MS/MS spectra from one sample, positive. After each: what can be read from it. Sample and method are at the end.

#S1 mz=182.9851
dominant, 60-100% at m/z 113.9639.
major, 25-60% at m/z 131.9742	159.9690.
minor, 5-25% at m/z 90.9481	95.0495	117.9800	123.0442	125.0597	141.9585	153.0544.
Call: Likely iron adduct ion: FeC5H7N2O2+. This scan alone may not settle the call. Confidence 0.76. Observed at 5 s.

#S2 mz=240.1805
dominant, 60-100% at m/z 195.1225 [C8H19O5+ (C2H7N lost)].
major, 25-60% at m/z 89.0602 [C4H9O2+ (C6H17NO3 lost)]	133.0859.
minor, 5-25% at m/z 177.1120 [C8H17O4+ (C2H9NO lost)]	196.1257.
trace, 0-5% at m/z 95.0497	107.0706 [C4H11O3+ (*OCCOCCO)]	151.0963 [C6H15O4+ (*OCCOCCOCCO)]	171.0098	217.0166.
Call: Likely 3,6,9,12-Tetraoxatetradecan-1-ol, CCOCCOCCOCCOCCO (C10H22O5, [M+NH4]+). Likely class: Organooxygen compounds. Confidence 0.72. Observed at 39 s.
Possible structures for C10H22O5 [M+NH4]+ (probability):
- 3,6,9,12-Tetraoxatetradecan-1-ol, CCOCCOCCOCCOCCO: 0.72
- none of these: 0.28

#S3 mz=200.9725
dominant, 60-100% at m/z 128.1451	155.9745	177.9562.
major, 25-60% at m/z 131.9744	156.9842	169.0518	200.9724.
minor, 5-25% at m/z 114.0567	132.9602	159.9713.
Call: Reads as inorganic or metal-containing ion. Confidence 0.80. Observed at 7 s.

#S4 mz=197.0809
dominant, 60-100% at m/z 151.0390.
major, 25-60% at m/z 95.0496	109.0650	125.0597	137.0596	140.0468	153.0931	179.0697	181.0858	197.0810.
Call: Tentatively Cantharidin, CC12C(=O)OC(=O)C1(C)C1CCC2O1 (C10H12O4, [M+H]+). Observed at 5 s.

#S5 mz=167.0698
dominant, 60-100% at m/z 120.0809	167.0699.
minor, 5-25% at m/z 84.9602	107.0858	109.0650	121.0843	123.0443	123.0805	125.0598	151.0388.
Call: Precursor loses C2H2O to 125.0598. Fragments with one fitting formula: 125.0598 C7H9O2+, 123.0443 C7H7O2+, 109.0650 C7H9O+, 107.0858 C8H11+. No formula scored well. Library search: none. Observed at 39 s.

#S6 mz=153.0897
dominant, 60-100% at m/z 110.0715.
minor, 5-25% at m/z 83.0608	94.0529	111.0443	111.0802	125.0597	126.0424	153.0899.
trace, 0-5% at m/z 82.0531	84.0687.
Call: Likely formula C9H12O2 ([M+H]+, ion C9H13O2+). Observed at 13 s.

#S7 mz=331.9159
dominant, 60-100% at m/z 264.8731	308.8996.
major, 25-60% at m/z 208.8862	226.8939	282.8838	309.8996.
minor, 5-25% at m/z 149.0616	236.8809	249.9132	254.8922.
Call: Reads as inorganic or metal-containing ion. Confidence 0.80. Observed at 7 s.

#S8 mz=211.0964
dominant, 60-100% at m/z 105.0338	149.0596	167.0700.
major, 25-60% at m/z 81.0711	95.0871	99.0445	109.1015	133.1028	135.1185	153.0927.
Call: Ion formula C11H15O4+; adduct and structure open. This scan alone may not settle the call. Observed at 8 s.

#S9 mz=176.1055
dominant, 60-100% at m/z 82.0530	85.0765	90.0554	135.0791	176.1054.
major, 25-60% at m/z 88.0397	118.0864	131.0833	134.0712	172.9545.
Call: Precursor loses CH3NO to 131.0833. Fragments with one fitting formula: 134.0712 C7H8N3+. No formula scored well. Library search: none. Observed at 3 s.

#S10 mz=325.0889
dominant, 60-100% at m/z 192.0765	325.0889 [precursor].
minor, 5-25% at m/z 104.1073	150.0661	184.0731 [C9H12O4+•]	193.0802	194.0926.
trace, 0-5% at m/z 85.0288 [C4H5O2+]	176.0811	194.0557.
Call: Best ion formula, uncertain: C13H18NaO8+. Confidence 0.85. Observed at 33 s.

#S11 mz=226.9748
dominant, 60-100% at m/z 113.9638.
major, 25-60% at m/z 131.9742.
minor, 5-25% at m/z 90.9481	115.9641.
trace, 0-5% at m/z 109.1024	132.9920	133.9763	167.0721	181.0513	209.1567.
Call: Reads as inorganic or metal-containing ion. Confidence 0.80. Observed at 3 s.

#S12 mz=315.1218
dominant, 60-100% at m/z 149.0596 [C9H9O2+ (C9H10O3 lost)].
minor, 5-25% at m/z 105.0338 [C7H5O+]	150.0630.
trace, 0-5% at m/z 83.9768	134.0630	148.8474	205.9653	211.0815.
Call: Likely Diethylene glycol dibenzoate, O=C(OCCOCCOC(=O)c1ccccc1)c1ccccc1 or a close isomer (C18H18O5, [M+H]+). Confidence 0.89. Observed at 8 s.
Possible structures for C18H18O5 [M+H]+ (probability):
- Diethylene glycol dibenzoate, O=C(OCCOCCOC(=O)c1ccccc1)c1ccccc1: 0.42
- none of these: 0.58

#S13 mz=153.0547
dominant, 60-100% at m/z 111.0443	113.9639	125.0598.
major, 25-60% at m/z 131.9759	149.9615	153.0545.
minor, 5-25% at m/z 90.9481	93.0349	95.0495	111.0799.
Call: Tentatively Vanillin, COc1cc(C=O)ccc1O or a related isomer (C8H8O3, [M+H]+). Observed at 6 s.

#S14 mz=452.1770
dominant, 60-100% at m/z 139.0388 [C7H7O3+]	141.0544 [C7H9O3+]	271.1183 [C13H19O6+ (C5H11NO6 lost)].
major, 25-60% at m/z 85.0289 [C4H5O2+]	97.0288 [C5H5O2+]	109.0299	115.0392 [C5H7O3+]	123.0441 [C7H7O2+]	133.0495 [C5H9O4+]	272.1220.
Call: Tentatively COc1cc(OC2OC(COC3OCC(O)(CO)C3O)C(O)C(O)C2O)ccc1O or a related isomer (C18H26O12, [M+NH4]+). Confidence 0.51. Observed at 34 s.

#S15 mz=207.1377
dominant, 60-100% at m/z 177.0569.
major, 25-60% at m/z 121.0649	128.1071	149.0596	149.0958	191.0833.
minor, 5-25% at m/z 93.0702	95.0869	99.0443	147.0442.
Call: Fragments with one fitting formula: 121.0649 C8H9O+, 99.0443 C5H7O2+, 93.0702 C7H9+. No formula scored well. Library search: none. Observed at 31 s.

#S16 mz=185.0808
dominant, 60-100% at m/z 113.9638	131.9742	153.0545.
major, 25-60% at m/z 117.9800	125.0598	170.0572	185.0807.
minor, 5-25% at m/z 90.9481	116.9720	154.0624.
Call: Likely formula C9H12O4 ([M+H]+, ion C9H13O4+). Much of the strong signal is not assigned to this ion. Observed at 3 s.

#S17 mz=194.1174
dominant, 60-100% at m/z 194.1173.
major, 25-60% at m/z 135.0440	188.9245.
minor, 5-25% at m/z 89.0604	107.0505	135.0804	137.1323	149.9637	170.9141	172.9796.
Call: Ion formula C11H16NO2+; adduct and structure open. Observed at 5 s.

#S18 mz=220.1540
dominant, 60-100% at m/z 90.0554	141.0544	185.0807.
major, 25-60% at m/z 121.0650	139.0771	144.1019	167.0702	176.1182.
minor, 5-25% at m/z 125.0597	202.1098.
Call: Ion formula C10H22NO4+; adduct and structure open. This ion alone may not settle the call. Much of the strong signal is not assigned to this ion. Observed at 34 s.

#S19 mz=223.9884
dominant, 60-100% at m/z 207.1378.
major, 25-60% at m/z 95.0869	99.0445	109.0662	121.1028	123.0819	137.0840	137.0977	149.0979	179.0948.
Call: Reads as inorganic or metal-containing ion. This scan alone may not settle the call. Confidence 0.78. Observed at 7 s.

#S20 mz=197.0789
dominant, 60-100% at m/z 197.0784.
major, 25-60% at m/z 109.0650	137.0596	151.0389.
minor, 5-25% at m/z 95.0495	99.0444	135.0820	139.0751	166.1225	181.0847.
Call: Ion formula C8H14NaO4+; adduct and structure open. This ion alone may not settle the call. Observed at 32 s.

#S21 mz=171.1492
dominant, 60-100% at m/z 89.0714 [C3H9N2O+ (C6H10 lost)]	171.1490 [precursor].
major, 25-60% at m/z 139.0388.
minor, 5-25% at m/z 83.0861 [C6H11+ (C3H8N2O lost)]	87.0567	90.0563	97.1026	111.0444	115.0516	116.0721.
Call: Likely formula C9H18N2O ([M+H]+, ion C9H19N2O+). Confidence 0.88. Observed at 3 s.
Possible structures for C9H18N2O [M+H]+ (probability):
- 3-Cyclohexyl-1,1-dimethylurea, CN(C)C(=O)NC1CCCCC1: 0.24
- 1-Cyclohexyl-3-ethylurea, CCNC(=O)NC1CCCCC1: 0.05
- none of these: 0.71

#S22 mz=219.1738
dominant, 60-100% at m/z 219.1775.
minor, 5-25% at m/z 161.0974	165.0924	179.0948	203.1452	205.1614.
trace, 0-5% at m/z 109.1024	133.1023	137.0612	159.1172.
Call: Fragments with one fitting formula: 159.1172 C12H15+. No formula scored well. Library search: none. Observed at 11 s.

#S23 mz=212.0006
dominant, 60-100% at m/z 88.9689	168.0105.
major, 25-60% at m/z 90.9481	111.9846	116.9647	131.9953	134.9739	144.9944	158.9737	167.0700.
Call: Likely iron adduct ion: FeC7H10NO3+. Confidence 0.93. Observed at 33 s.

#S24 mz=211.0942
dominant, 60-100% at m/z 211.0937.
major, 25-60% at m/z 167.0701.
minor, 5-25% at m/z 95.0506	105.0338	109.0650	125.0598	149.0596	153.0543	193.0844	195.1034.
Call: Ion formula C9H16NaO4+; adduct and structure open. This ion alone may not settle the call. Observed at 40 s.

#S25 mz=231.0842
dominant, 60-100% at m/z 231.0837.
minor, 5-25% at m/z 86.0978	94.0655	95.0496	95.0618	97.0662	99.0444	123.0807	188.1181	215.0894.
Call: Fragments with one fitting formula: 95.0496 C6H7O+, 94.0655 C6H8N+. No formula scored well. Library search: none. Observed at 38 s.

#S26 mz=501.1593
dominant, 60-100% at m/z 501.1572 [precursor].
minor, 5-25% at m/z 137.0614	140.0681	317.0837 [C11H18NaO9+ (C9H12O4 lost)].
trace, 0-5% at m/z 120.0823	206.0583 [C11H10O4+•]	213.0895 [C12H14NaO2+]	318.0906	341.0880 [C15H17O9+ (C5H13NaO4 lost)]	369.1184 [C17H21O9+ (C3H9NaO4 lost)].
Call: Tentatively COc1cc(OC)c(OC2OC(COC3OCC(O)(CO)C3O)C(O)C(O)C2O)c(OC)c1 or a related isomer (C20H30O13, [M+Na]+). Likely class: Organooxygen compounds. Confidence 0.50. Observed at 36 s.

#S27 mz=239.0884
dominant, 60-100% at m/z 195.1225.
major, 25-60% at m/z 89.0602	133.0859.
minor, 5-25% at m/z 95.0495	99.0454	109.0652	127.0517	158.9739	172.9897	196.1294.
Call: Ion formula C10H16NaO5+; adduct and structure open. This scan alone may not settle the call. Much of the strong signal is not assigned to this ion. Observed at 34 s.

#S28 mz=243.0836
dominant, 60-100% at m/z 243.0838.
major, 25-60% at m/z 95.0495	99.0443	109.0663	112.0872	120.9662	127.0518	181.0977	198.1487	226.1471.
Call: Ion formula C9H16NaO6+; adduct and structure open. This ion alone may not settle the call. Observed at 33 s.

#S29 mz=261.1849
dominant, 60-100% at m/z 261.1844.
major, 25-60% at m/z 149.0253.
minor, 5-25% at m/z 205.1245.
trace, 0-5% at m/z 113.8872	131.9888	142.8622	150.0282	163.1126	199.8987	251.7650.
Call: Best ion formula, uncertain: C17H25O2+. This scan alone may not settle the call. Observed at 15 s.

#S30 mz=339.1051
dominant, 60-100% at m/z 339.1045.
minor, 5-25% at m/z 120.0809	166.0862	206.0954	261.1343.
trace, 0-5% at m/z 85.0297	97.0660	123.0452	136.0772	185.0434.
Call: Fragments with one fitting formula: 120.0809 C8H10N+. No formula scored well. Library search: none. Observed at 35 s.

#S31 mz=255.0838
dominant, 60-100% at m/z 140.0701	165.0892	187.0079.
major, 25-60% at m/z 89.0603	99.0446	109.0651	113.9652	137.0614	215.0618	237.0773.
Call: Fragments with one fitting formula: 109.0651 C7H9O+, 99.0446 C5H7O2+, 89.0603 C4H9O2+. No formula scored well. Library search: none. Observed at 39 s.

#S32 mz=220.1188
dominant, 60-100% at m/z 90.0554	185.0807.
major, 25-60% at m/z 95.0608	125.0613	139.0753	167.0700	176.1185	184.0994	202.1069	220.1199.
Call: Ion formula C9H18NO5+; adduct and structure open. This scan alone may not settle the call. Observed at 40 s.

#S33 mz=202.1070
dominant, 60-100% at m/z 86.0605 [C4H8NO+ (C5H8O3 lost)]	99.0444 [C5H7O2+ (C4H9NO2 lost)]	156.1382.
major, 25-60% at m/z 86.0969 [C5H12N+ (C4H4O4 lost)]	109.0650 [C7H9O+ (C2H7NO3 lost)]	132.1019 [C6H14NO2+ (C3H2O2 lost)]	184.0965 [C9H14NO3+ (H2O lost)].
minor, 5-25% at m/z 104.0709 [C4H10NO2+ (C5H6O2 lost)]	111.0443 [C6H7O2+ (C3H9NO2 lost)]	167.0700 [C9H11O3+ (H2O + NH3 lost)].
Call: Ion formula C9H16NO4+; adduct and structure open. Confidence 1.00. Observed at 40 s.

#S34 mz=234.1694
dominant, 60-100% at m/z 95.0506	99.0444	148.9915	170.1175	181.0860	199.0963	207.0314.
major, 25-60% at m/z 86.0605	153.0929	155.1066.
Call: Best ion formula, uncertain: C11H24NO4+. Much of the strong signal is not assigned to this ion. Observed at 36 s.

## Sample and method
Source given for the study: drinking fountain
Instrument: Q Exactive
Preparation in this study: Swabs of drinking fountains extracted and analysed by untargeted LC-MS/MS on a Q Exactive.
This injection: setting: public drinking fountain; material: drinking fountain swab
Title: Wide MS Course Human Habitat Group 5
